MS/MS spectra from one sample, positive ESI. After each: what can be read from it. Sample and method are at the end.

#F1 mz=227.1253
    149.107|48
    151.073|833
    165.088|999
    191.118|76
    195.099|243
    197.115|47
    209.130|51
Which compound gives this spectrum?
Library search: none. Formula candidates: C10H20NaO4+, score 0.09. Precursor loses CH4O to 195.099. Retention 85 s.

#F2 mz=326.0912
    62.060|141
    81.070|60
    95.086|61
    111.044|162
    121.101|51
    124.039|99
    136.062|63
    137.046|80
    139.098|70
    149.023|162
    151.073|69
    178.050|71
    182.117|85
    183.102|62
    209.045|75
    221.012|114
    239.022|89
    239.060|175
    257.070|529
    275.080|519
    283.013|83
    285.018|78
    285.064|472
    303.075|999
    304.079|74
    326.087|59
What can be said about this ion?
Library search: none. No confident formula. Low-mass fragments fit 139.098 C6H11N4+, 137.046 C5H5N4O+, 136.062 C5H6N5+, 124.039 C6H6NO2+, 111.044 C6H7O2+, 95.086 C7H11+, 81.070 C6H9+, 62.060 C2H8NO+. Retention 84 s.

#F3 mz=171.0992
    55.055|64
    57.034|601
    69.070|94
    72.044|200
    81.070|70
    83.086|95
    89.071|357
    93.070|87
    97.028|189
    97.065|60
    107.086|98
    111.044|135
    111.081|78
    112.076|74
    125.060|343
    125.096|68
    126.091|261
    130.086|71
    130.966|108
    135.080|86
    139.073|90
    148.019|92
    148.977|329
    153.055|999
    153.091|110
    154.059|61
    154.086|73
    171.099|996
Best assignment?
Ion formula probably C5H11N6O+. This spectrum alone may not be enough to confirm it. Retention 86 s.

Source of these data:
Source: Alternaria
MS platform: Q Exactive
Material: fungal culture extract
Method: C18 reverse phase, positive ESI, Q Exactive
Time: 3 weeks
Extract: ethyl acetate
Project: Chemical and Genetic Fungal Diversity
Accession: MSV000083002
